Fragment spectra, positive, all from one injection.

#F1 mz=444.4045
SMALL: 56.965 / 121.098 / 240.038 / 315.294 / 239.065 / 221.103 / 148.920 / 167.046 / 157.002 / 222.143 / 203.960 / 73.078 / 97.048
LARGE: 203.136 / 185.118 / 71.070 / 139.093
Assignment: Ion formula C26H54NO4+; adduct and structure open. This scan alone may not settle the call. Some main peaks are unassigned, so the spectrum may be mixed. Eluted at 265 s.

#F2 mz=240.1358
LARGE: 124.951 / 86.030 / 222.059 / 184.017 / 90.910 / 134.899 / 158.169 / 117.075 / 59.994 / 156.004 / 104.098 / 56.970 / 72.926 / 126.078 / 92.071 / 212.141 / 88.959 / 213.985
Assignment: Best ion formula, uncertain: C11H23KNO2+. This ion alone may not settle the call. Some main peaks are unassigned, so the spectrum may be mixed. Eluted at 269 s.

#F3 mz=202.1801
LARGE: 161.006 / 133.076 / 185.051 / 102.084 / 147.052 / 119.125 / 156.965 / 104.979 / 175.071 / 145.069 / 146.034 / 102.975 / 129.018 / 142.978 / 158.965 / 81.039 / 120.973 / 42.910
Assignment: Best ion formula, uncertain: C11H24NO2+. Some main peaks are unassigned, so the spectrum may be mixed. Eluted at 264 s.

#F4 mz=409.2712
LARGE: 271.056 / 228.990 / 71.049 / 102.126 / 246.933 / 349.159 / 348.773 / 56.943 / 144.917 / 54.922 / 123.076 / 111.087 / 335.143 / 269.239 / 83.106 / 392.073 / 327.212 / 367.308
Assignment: Not annotated. Eluted at 273 s.

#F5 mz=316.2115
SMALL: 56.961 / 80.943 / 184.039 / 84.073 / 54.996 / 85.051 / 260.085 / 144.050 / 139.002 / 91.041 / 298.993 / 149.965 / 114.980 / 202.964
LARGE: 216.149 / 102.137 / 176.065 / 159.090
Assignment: Ion formula C16H30NO5+; adduct and structure open. This scan alone may not settle the call. Eluted at 271 s.

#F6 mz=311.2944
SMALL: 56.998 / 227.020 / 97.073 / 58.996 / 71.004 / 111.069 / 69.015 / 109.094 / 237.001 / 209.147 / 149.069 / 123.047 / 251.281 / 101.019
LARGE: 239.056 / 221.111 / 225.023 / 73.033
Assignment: Best ion formula, uncertain: C20H39O2+. Some main peaks are unassigned, so the spectrum may be mixed. Eluted at 270 s.

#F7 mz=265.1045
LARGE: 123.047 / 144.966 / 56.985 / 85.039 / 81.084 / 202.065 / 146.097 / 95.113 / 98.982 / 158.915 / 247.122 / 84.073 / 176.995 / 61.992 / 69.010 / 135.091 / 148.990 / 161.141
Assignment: No confident match or formula. Eluted at 271 s.

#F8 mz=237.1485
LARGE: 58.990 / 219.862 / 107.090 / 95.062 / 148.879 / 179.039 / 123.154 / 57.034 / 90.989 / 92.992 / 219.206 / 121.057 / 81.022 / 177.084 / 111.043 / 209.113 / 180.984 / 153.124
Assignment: Best ion formula, uncertain: C14H21O3+. Some main peaks are unassigned, so the spectrum may be mixed. Eluted at 263 s.

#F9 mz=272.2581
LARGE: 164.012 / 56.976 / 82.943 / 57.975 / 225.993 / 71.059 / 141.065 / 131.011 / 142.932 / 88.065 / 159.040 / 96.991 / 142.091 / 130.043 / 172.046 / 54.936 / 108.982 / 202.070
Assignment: Best ion formula, uncertain: C16H34NO2+. Some main peaks are unassigned, so the spectrum may be mixed. Eluted at 262 s.

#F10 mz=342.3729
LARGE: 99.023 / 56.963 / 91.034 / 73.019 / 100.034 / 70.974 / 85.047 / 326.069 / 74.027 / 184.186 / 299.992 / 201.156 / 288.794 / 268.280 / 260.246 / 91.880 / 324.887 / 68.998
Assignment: Best ion formula, uncertain: C22H48NO+. Some main peaks are unassigned, so the spectrum may be mixed. Eluted at 270 s.

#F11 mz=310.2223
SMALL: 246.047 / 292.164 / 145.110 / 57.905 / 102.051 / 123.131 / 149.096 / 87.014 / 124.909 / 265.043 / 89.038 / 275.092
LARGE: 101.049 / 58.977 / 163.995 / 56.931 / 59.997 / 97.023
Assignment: No confident match or formula. Eluted at 270 s.

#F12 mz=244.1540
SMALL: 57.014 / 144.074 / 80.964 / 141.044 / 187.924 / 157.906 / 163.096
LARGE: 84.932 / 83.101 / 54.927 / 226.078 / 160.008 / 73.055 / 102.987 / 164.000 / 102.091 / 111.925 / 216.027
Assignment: Ion formula C12H22NO4+; adduct and structure open. This scan alone may not settle the call. Some main peaks are unassigned, so the spectrum may be mixed. Eluted at 265 s.

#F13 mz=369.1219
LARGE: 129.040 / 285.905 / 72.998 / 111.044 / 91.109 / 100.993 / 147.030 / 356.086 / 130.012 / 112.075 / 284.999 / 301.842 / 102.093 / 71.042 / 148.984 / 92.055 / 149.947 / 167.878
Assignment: No confident match or formula. Eluted at 265 s.

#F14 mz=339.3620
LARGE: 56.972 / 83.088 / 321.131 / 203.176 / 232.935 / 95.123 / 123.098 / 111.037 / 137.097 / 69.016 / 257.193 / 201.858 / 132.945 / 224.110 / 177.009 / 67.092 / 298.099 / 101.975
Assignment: No confident match or formula. Eluted at 270 s.

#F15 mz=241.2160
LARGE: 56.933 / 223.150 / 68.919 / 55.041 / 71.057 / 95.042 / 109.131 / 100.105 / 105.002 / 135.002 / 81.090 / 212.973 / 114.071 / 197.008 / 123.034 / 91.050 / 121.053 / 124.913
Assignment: Best ion formula, uncertain: C15H29O2+. This scan alone may not settle the call. Some main peaks are unassigned, so the spectrum may be mixed. Eluted at 265 s.

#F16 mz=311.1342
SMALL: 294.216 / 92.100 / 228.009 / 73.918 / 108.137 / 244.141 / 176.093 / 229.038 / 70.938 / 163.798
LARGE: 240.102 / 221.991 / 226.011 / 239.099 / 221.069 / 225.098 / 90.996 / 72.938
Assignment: Reads as siloxane background ion. This scan alone may not settle the call. Eluted at 265 s.

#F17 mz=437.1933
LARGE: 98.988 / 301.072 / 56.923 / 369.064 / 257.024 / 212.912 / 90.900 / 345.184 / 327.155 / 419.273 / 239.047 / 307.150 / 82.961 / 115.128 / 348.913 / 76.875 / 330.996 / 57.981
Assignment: Best ion formula, uncertain: C24H30NaO6+. Eluted at 273 s.

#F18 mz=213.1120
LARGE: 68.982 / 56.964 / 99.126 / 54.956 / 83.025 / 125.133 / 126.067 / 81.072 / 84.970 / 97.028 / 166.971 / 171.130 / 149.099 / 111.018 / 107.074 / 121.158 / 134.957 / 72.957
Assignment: Best ion formula, uncertain: C11H17O4+. Some main peaks are unassigned, so the spectrum may be mixed. Eluted at 273 s.

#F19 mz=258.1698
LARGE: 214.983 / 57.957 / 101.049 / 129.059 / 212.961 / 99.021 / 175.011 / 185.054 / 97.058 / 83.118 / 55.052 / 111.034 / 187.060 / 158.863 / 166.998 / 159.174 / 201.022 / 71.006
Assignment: Unknown. Eluted at 268 s.

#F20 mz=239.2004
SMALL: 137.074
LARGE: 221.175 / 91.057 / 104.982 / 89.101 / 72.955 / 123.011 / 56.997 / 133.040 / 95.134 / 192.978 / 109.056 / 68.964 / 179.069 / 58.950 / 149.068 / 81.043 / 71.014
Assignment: Best ion formula, uncertain: C15H27O2+. Some main peaks are unassigned, so the spectrum may be mixed. Eluted at 264 s.

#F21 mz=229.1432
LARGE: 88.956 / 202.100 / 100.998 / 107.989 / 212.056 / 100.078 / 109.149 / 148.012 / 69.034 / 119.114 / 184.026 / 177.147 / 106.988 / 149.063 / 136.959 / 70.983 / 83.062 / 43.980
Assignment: Best ion formula, uncertain: C12H21O4+. This ion alone may not settle the call. Some main peaks are unassigned, so the spectrum may be mixed. Eluted at 268 s.

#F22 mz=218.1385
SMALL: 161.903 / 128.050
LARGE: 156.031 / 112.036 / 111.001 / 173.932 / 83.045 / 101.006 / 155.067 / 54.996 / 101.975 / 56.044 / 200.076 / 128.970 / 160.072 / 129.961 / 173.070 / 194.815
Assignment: Best ion formula, uncertain: C10H20NO4+. Some main peaks are unassigned, so the spectrum may be mixed. Eluted at 273 s.

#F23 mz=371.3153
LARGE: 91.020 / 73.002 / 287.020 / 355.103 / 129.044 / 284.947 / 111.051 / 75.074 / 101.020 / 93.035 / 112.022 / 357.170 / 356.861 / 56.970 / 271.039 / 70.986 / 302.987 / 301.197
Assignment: No confident match or formula. Eluted at 265 s.

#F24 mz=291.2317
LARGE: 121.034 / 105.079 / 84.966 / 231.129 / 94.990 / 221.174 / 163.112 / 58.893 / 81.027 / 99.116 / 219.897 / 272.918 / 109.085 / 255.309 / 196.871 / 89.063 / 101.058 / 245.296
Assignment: Best ion formula, uncertain: C19H31O2+. Some main peaks are unassigned, so the spectrum may be mixed. Eluted at 274 s.

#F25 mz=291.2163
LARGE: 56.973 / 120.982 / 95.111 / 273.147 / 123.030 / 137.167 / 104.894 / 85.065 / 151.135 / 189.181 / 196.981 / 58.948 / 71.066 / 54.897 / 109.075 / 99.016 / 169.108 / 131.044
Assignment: Unknown. Eluted at 267 s.

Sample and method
Organism: Homo sapiens
Acquired on: Orbitrap Eclipse
Material: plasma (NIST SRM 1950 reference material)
Method: MS/MS in quadrupole linear ion trap
Dataset: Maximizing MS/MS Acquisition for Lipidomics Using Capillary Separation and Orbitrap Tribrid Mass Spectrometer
Keywords: lipidomics, nanoLC, tribrid instrument
MassIVE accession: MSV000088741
